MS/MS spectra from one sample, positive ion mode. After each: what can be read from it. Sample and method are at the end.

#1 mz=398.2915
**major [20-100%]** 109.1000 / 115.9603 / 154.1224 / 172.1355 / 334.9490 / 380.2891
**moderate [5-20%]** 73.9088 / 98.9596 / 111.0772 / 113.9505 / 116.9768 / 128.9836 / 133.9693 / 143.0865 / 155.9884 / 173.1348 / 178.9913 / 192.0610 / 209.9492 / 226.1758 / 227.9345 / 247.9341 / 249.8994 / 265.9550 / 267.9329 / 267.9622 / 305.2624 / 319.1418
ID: Best ion formula, uncertain: C22H40NO5+. A better scan would help confirm this. Some main peaks are unassigned, so the spectrum may be mixed. Elutes at 7.0 min.

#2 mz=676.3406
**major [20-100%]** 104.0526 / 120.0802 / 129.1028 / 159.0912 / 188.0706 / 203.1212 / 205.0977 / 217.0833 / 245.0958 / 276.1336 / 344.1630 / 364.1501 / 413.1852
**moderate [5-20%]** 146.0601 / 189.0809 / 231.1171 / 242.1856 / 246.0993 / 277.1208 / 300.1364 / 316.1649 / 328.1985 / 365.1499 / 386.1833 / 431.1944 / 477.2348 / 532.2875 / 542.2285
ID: By mass alone: 120.0802 C8H10N+. Elutes at 6.4 min.

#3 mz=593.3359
**major [20-100%]** 102.0646 [C3H8N3O+] / 133.0832 / 144.0733 / 155.0973 / 166.0870 [C9H12NO2+] / 177.1087 / 188.0960 / 221.1322 [C17H17+]
**moderate [5-20%]** 110.0709 [C5H8N3+] / 117.0893 / 120.0801 [C8H10N+] / 124.0798 / 129.1003 / 134.0854 / 142.0945 / 146.0925 [C5H12N3O2+] / 175.0909 / 178.1087 / 201.1199 / 210.1122 [C11H16NO3+] / 222.1395 / 305.1520 [C21H21O2+] / 309.1868 / 327.1587 / 331.1770 / 347.1598 [C18H23N2O5+] / 510.2116 / 525.2701 [C28H37N4O6+ loss of C5H8]
ID: Likely formula C33H44N4O6 ([M+H]+, ion C33H45N4O6+). A better scan would help confirm this. Elutes at 5.0 min.
Possible structures for C33H44N4O6 [M+H]+ (probability): Urobilinogen, CCC1=C(C)C(Cc2[nH]c(Cc3[nH]c(CC4NC(=O)C(C)=C4CC)c(C)c3CCC(=O)O)c(CCC(=O)O)c2C)NC1=O: 34% | something else: 66%

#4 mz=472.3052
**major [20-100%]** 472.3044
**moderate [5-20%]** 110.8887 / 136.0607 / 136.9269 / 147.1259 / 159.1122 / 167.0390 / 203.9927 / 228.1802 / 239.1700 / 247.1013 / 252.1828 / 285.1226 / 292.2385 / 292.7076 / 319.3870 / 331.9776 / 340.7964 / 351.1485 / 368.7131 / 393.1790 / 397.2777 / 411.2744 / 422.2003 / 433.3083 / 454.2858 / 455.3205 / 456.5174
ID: Best ion formula, uncertain: C26H43NNaO5+. A better scan would help confirm this. Elutes at 7.2 min.

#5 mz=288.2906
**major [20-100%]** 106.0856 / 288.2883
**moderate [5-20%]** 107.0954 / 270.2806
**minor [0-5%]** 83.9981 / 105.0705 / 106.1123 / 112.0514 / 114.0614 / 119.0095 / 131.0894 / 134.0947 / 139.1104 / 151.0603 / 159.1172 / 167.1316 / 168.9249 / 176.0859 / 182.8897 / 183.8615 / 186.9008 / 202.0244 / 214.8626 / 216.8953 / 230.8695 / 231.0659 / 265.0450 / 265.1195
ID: Best ion formula, uncertain: C17H38NO2+. Elutes at 7.3 min.

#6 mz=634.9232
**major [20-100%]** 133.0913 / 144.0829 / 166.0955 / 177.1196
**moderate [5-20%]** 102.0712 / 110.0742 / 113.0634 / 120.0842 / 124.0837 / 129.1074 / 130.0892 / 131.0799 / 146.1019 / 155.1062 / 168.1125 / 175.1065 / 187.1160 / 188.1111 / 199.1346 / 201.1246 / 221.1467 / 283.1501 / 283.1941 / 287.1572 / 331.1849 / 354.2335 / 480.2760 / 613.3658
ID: By mass alone: 131.0799 C5H11N2O2+. Elutes at 5.1 min.

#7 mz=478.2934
**major [20-100%]** 184.0718 [C5H15NO4P+] / 263.2373 [C18H31O+] / 337.2747 [C21H37O3+] / 338.2758
**moderate [5-20%]** 96.0995 / 97.9793 / 104.1079 [C5H14NO+] / 107.0878 / 121.0996 [C9H13+] / 125.0047 / 133.1015 [C10H13+] / 147.1187 / 151.1555 / 163.1452 / 184.1203 / 192.9464 / 264.2366 / 288.9720 / 294.2809 / 301.1402 [C11H26O7P+] / 339.2116 / 339.8430 / 348.0711 / 354.0225 / 355.8200 / 391.7889 / 398.9427 / 420.9107
ID: Best ion formula, uncertain: C23H45NO7P+. Class: Glycerophospholipids. Elutes at 8.4 min.

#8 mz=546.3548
**major [20-100%]** 104.1060 [C5H14NO+] / 146.9797 / 184.0735 [C5H15NO4P+] / 339.2773
**moderate [5-20%]** 119.0854 [C9H11+] / 129.1259 [C8H17O+] / 129.9970 / 185.0766 / 247.1697 [C16H23O2+] / 258.1107 / 312.8840 / 318.8863 / 321.2049 [C19H29O4+] / 340.2912 / 341.3985 / 348.8466 / 362.0223 / 362.9457 / 363.2873 [C23H39O3+] / 383.1770 / 413.1131 / 434.2191 / 452.9527 / 461.4360 / 466.7330 / 485.2382 / 528.3460 [C28H51NO6P+ loss of H2O] / 542.4804
ID: Likely formula C28H52NO7P ([M+H]+, ion C28H53NO7P+). Class: Glycerophospholipids. Elutes at 8.9 min.

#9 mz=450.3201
**major [20-100%]** 135.1155 [C10H15+] / 147.1165 [C11H15+] / 149.1330 [C11H17+] / 158.0807 [C7H12NO3+] / 161.1327 [C12H17+] / 163.1113 [C11H15O+] / 175.1482 [C13H19+] / 201.1632 [C15H21+] / 215.1788 [C16H23+] / 321.2560 [C24H33+] / 339.2667 [C24H35O+] / 340.2723 / 414.3012 [C26H40NO3+ loss of 2 H2O] / 415.3038
**moderate [5-20%]** 119.0859 [C9H11+] / 133.1015 [C10H13+] / 145.1006 [C11H13+] / 159.1164 [C12H15+] / 177.1295 / 185.1322 [C14H17+] / 187.1473 [C14H19+] / 189.1623 [C14H21+] / 211.1474 [C16H19+] / 227.1807 [C17H23+] / 243.2080 [C18H27+] / 257.1886 [C18H25O+] / 297.2595 / 322.2587
ID: Tentatively Glycoursodeoxycholic acid, CC(CCC(=O)NCC(=O)O)C1CCC2C3C(O)CC4CC(O)CCC4(C)C3CCC12C (C26H43NO5, [M+H]+). Elutes at 7.1 min.
Possible structures for C26H43NO5 [M+H]+ (probability): Glycoursodeoxycholic acid, CC(CCC(=O)NCC(=O)O)C1CCC2C3C(O)CC4CC(O)CCC4(C)C3CCC12C: 67% | glycodeoxycholic acid, CC(CCC(=O)NCC(=O)O)C1CCC2C3CCC4CC(O)CCC4(C)C3CC(O)C12C: 3% | something else: 30%

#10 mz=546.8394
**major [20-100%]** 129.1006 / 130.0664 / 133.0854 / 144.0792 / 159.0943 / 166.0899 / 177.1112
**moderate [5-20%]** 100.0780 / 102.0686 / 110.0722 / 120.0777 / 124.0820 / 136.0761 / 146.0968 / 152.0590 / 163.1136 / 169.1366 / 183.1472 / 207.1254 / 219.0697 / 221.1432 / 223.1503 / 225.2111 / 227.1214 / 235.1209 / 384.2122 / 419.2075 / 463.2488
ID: By mass alone: 146.0968 C10H12N+, 136.0761 C8H10NO+. Elutes at 4.9 min.

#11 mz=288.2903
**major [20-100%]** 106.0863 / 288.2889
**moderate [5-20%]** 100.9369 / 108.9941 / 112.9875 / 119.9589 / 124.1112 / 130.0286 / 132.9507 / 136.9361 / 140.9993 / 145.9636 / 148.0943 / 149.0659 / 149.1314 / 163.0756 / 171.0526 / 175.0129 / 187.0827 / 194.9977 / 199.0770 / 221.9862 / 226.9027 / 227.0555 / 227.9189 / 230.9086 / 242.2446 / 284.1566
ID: Best ion formula, uncertain: C17H38NO2+. Elutes at 7.1 min.

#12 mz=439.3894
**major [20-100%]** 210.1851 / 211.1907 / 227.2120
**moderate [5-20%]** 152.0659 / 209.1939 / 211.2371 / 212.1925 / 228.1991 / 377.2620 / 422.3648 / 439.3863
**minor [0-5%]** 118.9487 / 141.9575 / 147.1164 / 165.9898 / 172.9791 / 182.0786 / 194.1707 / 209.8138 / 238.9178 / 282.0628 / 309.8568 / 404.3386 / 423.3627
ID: Tentative formulas, best first: C26H51N2O3+ (score 0.87, explains 47%). The first would be C26H50N2O3 as [M+H]+. If C26H51N2O3+: main product ions: 422.3648 C26H48NO3+, 227.2120 C13H27N2O+, 210.1851 C13H24NO+, 147.1164 C11H15+. Elutes at 7.8 min.

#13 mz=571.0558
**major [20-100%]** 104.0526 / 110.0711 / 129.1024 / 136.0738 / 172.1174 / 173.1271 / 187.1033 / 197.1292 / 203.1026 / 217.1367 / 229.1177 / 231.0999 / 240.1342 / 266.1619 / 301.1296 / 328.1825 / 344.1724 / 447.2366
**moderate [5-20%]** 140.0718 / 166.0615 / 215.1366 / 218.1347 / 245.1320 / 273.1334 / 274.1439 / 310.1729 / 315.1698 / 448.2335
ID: By mass alone: 172.1174 C6H14N5O+. Elutes at 6.2 min.

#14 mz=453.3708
**major [20-100%]** 210.1850 [C13H24NO+] / 211.1887 / 227.2097 [C13H27N2O+]
**moderate [5-20%]** 97.0606 / 107.0871 / 156.9756 / 159.1071 / 163.1010 / 178.9966 / 180.1675 / 181.1571 [C12H21O+] / 185.0817 [C9H13O4+] / 196.1625 / 198.0378 / 203.9075 / 208.1735 / 215.0840 / 226.1599 [C16H20N+] / 226.9387 / 228.1926 / 228.2207 / 243.8995 / 263.0230 / 313.1934 / 326.8761 / 349.1584 / 349.9649 / 419.3242 [C25H43N2O3+ loss of CH6O]
ID: Best ion formula, uncertain: C26H49N2O4+. A better scan would help confirm this. Elutes at 7.7 min.

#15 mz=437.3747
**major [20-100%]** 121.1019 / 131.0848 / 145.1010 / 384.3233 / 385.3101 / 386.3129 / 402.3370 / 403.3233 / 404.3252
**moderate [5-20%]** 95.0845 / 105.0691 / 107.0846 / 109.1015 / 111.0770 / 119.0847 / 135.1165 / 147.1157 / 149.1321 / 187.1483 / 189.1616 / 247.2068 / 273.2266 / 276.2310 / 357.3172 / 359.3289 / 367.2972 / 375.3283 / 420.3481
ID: Mass differences fit NH3 to 420.3481, H2O + NH3 to 402.3370, C6H6 to 359.3289. By mass alone: 149.1321 C11H17+, 145.1010 C11H13+, 135.1165 C10H15+, 121.1019 C9H13+, 109.1015 C8H13+. Elutes at 8.9 min.

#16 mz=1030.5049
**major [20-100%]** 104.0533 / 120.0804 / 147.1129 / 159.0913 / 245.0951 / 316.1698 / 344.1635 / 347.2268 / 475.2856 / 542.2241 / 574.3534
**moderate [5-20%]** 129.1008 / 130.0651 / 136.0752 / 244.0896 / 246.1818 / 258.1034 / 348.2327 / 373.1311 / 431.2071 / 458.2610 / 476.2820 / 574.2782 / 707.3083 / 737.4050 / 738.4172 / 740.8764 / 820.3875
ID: By mass alone: 130.0651 C9H8N+, 120.0804 C8H10N+. Elutes at 6.9 min.

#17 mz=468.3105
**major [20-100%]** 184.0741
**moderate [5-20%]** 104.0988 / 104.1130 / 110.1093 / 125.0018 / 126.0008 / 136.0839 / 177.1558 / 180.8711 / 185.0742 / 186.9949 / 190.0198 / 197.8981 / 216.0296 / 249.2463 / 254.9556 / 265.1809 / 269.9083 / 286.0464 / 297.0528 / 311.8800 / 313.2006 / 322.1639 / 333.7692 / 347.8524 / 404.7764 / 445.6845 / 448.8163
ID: The ion is C22H47NO7P+. Class: Glycerophospholipids. A better scan would help confirm this. Elutes at 7.9 min.

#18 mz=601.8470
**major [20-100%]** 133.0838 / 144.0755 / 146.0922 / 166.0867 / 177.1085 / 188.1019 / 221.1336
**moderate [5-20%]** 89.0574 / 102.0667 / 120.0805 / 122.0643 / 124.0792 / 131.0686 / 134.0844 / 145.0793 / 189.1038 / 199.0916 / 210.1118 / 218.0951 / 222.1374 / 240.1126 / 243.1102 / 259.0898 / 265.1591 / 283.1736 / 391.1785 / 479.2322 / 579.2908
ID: By mass alone: 144.0755 C5H10N3O2+, 120.0805 C8H10N+. Elutes at 5.0 min.

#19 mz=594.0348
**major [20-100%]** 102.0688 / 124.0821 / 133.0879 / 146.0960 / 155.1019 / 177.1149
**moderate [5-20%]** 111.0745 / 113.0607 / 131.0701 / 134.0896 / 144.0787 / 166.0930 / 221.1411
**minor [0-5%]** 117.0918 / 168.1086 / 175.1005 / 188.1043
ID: By mass alone: 146.0960 C10H12N+, 113.0607 C6H9O2+. Elutes at 5.6 min.

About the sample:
Source: Homo sapiens
Acquired on: maXis
Run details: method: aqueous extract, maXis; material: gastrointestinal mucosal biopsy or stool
Data set: Human dataset
Tags: Human, Gastrointestinal tract
Accession: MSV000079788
